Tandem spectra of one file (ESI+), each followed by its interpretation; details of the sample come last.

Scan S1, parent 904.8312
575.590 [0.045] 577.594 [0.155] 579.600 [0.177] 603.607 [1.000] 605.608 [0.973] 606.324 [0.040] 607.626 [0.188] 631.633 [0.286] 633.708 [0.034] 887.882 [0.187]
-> Tentative composition C57H110NO6+. tR 70.7 min.

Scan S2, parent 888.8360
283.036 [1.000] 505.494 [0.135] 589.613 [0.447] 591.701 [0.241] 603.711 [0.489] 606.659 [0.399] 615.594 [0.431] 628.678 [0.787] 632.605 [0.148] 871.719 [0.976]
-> Tentative composition C57H110NO5+. tR 72.0 min.

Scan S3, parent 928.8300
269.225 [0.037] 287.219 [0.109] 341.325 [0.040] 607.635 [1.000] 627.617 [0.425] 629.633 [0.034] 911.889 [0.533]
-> Tentative composition C59H110NO6+. tR 70.4 min.

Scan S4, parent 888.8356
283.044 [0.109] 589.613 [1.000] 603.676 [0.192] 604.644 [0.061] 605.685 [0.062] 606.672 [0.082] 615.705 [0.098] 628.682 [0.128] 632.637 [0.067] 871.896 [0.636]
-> Tentative composition C57H110NO5+. tR 70.8 min.

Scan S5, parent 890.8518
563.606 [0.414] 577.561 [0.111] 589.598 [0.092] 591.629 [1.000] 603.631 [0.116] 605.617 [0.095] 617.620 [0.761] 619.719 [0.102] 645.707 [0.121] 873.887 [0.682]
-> Tentative composition C57H112NO5+. tR 72.0 min.

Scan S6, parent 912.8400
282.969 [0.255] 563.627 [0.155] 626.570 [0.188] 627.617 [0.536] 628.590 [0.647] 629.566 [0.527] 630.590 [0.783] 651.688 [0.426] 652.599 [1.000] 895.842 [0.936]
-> Tentative composition C59H110NO5+. This scan alone may not settle the call. tR 70.4 min.

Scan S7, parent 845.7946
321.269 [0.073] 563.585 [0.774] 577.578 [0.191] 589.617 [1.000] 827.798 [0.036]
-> Tentative composition C55H105O5+. This scan alone may not settle the call. tR 70.9 min.

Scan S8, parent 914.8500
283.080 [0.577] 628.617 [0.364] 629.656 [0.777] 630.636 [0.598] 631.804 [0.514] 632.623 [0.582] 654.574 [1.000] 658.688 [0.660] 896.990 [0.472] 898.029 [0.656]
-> Tentative composition C59H112NO5+. Another ion of the same compound would help confirm this. tR 72.1 min.

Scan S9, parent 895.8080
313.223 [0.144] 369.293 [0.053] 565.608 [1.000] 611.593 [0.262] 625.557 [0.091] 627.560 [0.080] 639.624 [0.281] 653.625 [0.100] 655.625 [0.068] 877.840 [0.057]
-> Ion formula C59H107O5+; adduct and structure open. This scan alone may not settle the call. tR 71.0 min.

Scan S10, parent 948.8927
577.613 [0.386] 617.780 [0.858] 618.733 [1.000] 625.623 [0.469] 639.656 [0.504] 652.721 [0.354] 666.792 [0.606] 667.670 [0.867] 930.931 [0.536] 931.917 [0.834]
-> Tentative composition C60H118NO6+. tR 70.5 min.

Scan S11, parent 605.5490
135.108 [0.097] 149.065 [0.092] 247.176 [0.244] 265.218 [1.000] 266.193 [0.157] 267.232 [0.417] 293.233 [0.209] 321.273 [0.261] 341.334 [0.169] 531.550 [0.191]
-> Losses from the precursor: C2H2O3 to 531.550. Ion formula C39H73O4+; adduct and structure open. This scan alone may not settle the call. tR 72.2 min.

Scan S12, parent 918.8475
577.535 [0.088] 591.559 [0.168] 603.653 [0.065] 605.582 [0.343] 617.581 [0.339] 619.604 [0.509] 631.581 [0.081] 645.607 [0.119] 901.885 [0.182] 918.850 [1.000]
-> Ion formula C58H112NO6+; adduct and structure open. This scan alone may not settle the call. tR 70.8 min.

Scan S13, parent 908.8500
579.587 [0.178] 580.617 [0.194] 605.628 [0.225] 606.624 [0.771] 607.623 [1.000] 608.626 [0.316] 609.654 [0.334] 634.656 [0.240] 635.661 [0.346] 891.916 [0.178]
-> Tentative composition C57H112NO6+. What was isolated is the M+2 isotope of that ion. tR 71.7 min.

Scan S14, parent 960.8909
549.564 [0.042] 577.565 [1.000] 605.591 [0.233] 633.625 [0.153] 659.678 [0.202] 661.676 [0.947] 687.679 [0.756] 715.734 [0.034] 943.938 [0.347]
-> Tentative composition C61H118NO6+. This scan alone may not settle the call. tR 72.3 min.

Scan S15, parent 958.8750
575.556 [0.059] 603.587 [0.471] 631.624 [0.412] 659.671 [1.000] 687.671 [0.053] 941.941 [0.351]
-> Tentative composition C61H116NO6+. This scan alone may not settle the call. tR 71.0 min.

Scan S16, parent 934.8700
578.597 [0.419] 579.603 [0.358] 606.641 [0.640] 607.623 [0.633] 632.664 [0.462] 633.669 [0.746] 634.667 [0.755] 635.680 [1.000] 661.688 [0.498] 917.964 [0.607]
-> Ion formula C59H114NO6+; adduct and structure open. What was isolated is the M+2 isotope of that ion. tR 71.3 min.

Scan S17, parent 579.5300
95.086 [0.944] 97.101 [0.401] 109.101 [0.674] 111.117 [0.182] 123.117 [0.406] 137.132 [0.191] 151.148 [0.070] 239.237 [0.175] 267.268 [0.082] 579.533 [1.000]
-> Assigned ions: 123.117 C9H15+, 109.101 C8H13+, 95.086 C7H11+. Tentative composition C37H71O4+. tR 70.4 min.

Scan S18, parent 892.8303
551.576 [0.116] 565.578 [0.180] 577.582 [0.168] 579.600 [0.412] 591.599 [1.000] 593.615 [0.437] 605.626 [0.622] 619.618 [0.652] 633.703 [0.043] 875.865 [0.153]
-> Tentative composition C56H110NO6+. tR 71.0 min.

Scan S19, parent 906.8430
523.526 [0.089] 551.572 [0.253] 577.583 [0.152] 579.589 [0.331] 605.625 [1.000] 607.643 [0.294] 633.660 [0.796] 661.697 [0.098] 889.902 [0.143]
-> Tentative composition C57H112NO6+. This scan alone may not settle the call. tR 71.5 min.

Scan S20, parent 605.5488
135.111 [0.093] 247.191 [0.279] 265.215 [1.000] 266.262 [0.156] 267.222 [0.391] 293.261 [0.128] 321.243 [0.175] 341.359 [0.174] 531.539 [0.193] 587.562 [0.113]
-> C39H73O4+; most likely C39H74O5 as [M+H-H2O]+. No structure assigned. Likely class: Glycerolipids. This scan alone may not settle the call. tR 71.1 min.

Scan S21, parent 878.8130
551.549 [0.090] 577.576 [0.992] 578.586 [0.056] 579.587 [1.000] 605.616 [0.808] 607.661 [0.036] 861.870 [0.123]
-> Tentative composition C55H108NO6+. This scan alone may not settle the call. tR 71.3 min.

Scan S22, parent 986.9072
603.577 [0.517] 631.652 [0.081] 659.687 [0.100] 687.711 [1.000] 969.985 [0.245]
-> Ion formula C63H120NO6+; adduct and structure open. This scan alone may not settle the call. tR 72.2 min.

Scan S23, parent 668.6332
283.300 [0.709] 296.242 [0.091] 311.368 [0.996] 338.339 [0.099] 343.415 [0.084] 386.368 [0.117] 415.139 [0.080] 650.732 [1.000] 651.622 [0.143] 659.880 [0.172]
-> Tentative composition C45H82NO2+. This scan alone may not settle the call. tR 72.2 min.

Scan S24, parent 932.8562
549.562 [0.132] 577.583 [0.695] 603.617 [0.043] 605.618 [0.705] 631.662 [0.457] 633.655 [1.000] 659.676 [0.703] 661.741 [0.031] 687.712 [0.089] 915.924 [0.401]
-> Peaks explained: 633.655 C43H85O2+, 549.562 C37H73O2+. Tentative composition C59H114NO6+. tR 71.2 min.

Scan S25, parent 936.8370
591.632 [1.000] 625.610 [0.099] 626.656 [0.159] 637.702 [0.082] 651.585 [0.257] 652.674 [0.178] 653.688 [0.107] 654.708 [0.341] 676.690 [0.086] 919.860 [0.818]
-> Tentative composition C61H110NO5+. This scan alone may not settle the call. tR 70.4 min.

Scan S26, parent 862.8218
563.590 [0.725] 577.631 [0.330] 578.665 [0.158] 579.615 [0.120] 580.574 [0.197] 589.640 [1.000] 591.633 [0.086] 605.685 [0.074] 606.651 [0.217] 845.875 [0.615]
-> Tentative composition C55H108NO5+. This scan alone may not settle the call. tR 70.7 min.

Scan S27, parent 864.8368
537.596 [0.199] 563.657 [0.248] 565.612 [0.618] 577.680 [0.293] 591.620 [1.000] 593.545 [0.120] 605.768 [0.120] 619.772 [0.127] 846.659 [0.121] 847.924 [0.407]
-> Tentative composition C55H110NO5+. tR 72.3 min.

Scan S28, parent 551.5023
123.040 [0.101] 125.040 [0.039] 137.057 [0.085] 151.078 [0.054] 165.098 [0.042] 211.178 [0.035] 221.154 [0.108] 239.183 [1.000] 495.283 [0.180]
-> Ion formula C35H67O4+; adduct and structure open. This scan alone may not settle the call. tR 71.2 min.

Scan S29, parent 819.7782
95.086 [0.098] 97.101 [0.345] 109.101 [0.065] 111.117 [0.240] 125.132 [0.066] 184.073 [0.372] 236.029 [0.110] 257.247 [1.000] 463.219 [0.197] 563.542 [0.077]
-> By mass alone: 111.117 C8H15+, 97.101 C7H13+, 95.086 C7H11+. No confident formula. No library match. tR 71.2 min.

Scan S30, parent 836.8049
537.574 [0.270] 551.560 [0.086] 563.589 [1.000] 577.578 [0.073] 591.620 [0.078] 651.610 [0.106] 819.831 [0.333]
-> Tentative composition C53H106NO5+. This scan alone may not settle the call. tR 71.0 min.

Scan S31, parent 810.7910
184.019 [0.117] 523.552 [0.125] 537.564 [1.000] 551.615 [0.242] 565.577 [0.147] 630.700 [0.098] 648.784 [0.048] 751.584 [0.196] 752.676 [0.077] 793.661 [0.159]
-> Tentative composition C51H104NO5+. This scan alone may not settle the call. tR 71.7 min.

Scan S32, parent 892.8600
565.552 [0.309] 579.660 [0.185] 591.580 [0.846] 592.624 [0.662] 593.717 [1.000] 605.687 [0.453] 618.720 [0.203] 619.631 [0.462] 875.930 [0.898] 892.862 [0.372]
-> Tentative composition C57H112NO5+. What was isolated is the M+2 isotope of that ion. tR 72.1 min.

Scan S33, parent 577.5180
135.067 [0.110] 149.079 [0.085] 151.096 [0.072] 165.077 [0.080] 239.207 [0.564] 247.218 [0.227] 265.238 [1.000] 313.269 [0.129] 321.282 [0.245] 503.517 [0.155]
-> Losses from the precursor: C2H2O3 to 503.517. Ion formula C37H69O4+; adduct and structure open. This scan alone may not settle the call. Some main peaks are unassigned, so the spectrum may be mixed. tR 71.1 min.

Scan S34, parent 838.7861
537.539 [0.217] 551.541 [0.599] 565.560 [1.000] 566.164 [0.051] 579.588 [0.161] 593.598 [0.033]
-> Tentative composition C52H104NO6+. This scan alone may not settle the call. tR 70.6 min.

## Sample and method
Organism: Homo sapiens
MS platform: LTQ Orbitrap Velos
Preparation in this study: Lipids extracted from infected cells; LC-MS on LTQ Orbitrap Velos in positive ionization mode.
Material: cells
Method: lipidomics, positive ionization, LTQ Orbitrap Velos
Dose: MOI 5
Treatment: icSARS-CoV infection
Strain: 2B4
Time: 72 h post-infection
Project: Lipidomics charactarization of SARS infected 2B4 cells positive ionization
Tags: proteomics
